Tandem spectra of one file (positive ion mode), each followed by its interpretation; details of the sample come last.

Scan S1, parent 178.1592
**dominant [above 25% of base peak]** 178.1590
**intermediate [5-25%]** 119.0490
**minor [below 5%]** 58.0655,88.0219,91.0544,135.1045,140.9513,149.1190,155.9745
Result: Tentative composition C12H20N+. Retention time: 2.0 min.

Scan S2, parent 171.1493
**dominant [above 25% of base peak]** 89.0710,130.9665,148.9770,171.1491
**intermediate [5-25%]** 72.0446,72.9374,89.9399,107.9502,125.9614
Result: Tentative composition C9H19N2O+. Much of the strong signal is not assigned to this ion. Retention time: 0.9 min.

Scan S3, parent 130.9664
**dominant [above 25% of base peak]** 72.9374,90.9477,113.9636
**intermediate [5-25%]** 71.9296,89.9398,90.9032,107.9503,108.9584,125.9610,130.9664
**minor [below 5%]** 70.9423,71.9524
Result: Likely inorganic or metal-containing ion. Retention time: 0.6 min.

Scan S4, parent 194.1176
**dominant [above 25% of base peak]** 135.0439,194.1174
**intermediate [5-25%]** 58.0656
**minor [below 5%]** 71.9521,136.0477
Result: [M]+ of C11H16NO2; a weak lead is (4-carboxyphenyl)methyl-trimethylazanium, C[N+](C)(C)Cc1ccc(C(=O)O)cc1 or something close to it. Retention time: 0.5 min.
Possible structures for C11H16NO2 [M]+ (probability): (4-carboxyphenyl)methyl-trimethylazanium, C[N+](C)(C)Cc1ccc(C(=O)O)cc1 35%; (3-carboxyphenyl)methyl-trimethylazanium, C[N+](C)(C)Cc1cccc(C(=O)O)c1 6%; not listed 59%
Assigned peaks: m/z 58.0656 C3H8N+; m/z 135.0439 C8H7O2+ loss of C3H9N; m/z 194.1174 C11H16NO2+ precursor

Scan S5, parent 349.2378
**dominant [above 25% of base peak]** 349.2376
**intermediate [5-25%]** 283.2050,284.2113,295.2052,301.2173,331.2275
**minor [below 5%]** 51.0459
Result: Tentative composition C21H33O4+. Retention time: 2.0 min.
Possible structures for C21H32O4 [M+H]+ (probability): 17,20,21-Trihydroxypregn-4-en-3-one, CC12CCC(=O)C=C1CCC1C2CCC2(C)C1CCC2(O)C(O)CO 27%; not listed 73%
Assigned peaks: m/z 283.2050 C20H27O+ loss of CH6O3; m/z 295.2052 C21H27O+ loss of 3 H2O; m/z 301.2173 C20H29O2+ loss of CH4O2; m/z 331.2275 C21H31O3+ loss of H2O; m/z 349.2376 C21H33O4+ precursor

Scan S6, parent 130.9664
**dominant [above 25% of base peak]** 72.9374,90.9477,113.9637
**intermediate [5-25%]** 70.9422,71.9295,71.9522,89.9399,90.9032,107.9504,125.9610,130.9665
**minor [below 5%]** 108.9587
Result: Likely inorganic or metal-containing ion. Retention time: 1.3 min.

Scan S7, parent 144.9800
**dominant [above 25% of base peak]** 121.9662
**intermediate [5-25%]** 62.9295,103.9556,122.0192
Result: Likely inorganic or metal-containing ion. Retention time: 2.1 min.

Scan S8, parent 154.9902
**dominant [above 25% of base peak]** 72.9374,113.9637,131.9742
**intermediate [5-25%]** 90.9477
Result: Likely inorganic or metal-containing ion. Retention time: 1.4 min.

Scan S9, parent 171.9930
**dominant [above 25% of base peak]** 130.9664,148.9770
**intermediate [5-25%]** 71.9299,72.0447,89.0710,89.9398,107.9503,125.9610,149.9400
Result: Likely inorganic or metal-containing ion. Retention time: 1.6 min.

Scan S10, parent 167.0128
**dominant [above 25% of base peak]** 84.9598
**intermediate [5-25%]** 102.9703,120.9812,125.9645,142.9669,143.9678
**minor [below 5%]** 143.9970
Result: Likely inorganic or metal-containing ion. Retention time: 0.5 min.

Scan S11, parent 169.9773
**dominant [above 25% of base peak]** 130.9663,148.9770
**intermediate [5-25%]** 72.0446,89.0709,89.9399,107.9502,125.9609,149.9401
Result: Likely inorganic or metal-containing ion. Retention time: 1.4 min.

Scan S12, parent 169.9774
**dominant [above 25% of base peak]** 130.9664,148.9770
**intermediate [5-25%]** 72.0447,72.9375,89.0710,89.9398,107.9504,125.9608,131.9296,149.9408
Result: Likely inorganic or metal-containing ion. Retention time: 0.9 min.

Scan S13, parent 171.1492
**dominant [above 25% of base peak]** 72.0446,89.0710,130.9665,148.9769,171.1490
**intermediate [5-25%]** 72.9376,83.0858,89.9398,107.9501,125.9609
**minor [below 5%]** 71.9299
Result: Tentative composition C9H19N2O+. Much of the strong signal is not assigned to this ion. Retention time: 1.3 min.

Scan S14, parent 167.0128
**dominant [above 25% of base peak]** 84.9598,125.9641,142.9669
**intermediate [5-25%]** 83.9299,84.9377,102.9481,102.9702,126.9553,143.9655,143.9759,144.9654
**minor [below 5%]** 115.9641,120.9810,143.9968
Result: Likely inorganic or metal-containing ion. Retention time: 2.2 min.

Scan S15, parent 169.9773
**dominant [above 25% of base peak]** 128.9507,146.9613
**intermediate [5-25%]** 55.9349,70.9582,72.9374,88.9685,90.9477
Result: Likely inorganic or metal-containing ion. Retention time: 2.2 min.

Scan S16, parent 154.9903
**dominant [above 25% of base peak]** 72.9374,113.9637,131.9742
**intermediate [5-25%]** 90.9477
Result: Likely inorganic or metal-containing ion. Retention time: 0.9 min.

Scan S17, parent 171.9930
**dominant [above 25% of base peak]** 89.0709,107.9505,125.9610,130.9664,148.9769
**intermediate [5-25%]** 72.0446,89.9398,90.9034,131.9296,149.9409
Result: Likely inorganic or metal-containing ion. Retention time: 1.2 min.

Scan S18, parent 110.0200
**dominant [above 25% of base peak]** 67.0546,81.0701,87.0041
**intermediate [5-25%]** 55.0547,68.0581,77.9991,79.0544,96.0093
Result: No formula scored well. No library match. Retention time: 2.0 min.

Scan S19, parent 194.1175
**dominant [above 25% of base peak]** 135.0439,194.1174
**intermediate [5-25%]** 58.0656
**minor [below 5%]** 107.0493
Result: [M]+ of C11H16NO2; a weak lead is (4-carboxyphenyl)methyl-trimethylazanium, C[N+](C)(C)Cc1ccc(C(=O)O)cc1 or something close to it. Retention time: 1.5 min.
Possible structures for C11H16NO2 [M]+ (probability): (4-carboxyphenyl)methyl-trimethylazanium, C[N+](C)(C)Cc1ccc(C(=O)O)cc1 35%; (3-carboxyphenyl)methyl-trimethylazanium, C[N+](C)(C)Cc1cccc(C(=O)O)c1 6%; not listed 59%
Assigned peaks: m/z 58.0656 C3H8N+; m/z 107.0493 C7H7O+ loss of C4H9NO; m/z 135.0439 C8H7O2+ loss of C3H9N; m/z 194.1174 C11H16NO2+ precursor

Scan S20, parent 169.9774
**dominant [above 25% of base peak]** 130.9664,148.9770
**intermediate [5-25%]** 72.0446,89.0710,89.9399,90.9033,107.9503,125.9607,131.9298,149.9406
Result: Likely inorganic or metal-containing ion. Retention time: 0.3 min.

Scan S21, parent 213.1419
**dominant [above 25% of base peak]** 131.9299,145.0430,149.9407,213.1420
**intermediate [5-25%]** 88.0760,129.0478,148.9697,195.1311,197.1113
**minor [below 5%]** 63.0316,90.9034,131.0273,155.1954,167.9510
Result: Likely inorganic or metal-containing ion. This scan alone may not settle the call. Retention time: 2.1 min.

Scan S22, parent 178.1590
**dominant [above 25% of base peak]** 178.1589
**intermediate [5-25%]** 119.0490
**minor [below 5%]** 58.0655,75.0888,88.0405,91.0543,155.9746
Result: Tentative composition C12H20N+. Retention time: 1.3 min.

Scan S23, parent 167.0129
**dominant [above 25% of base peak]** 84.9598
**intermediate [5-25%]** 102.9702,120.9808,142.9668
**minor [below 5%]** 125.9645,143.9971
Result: Likely inorganic or metal-containing ion. Retention time: 1.8 min.

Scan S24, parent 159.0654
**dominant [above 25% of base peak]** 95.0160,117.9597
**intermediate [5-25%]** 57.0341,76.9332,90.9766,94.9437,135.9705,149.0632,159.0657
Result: Likely inorganic or metal-containing ion. Retention time: 1.9 min.

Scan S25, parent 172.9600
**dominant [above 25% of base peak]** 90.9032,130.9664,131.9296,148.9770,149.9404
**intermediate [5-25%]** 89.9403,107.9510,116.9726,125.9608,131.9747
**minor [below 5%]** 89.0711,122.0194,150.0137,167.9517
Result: Likely inorganic or metal-containing ion. Retention time: 2.1 min.

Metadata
Acquired on: Q Exactive
Run type: blank
Method: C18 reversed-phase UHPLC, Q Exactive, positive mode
Study: SEED - Rat Cecum
MassIVE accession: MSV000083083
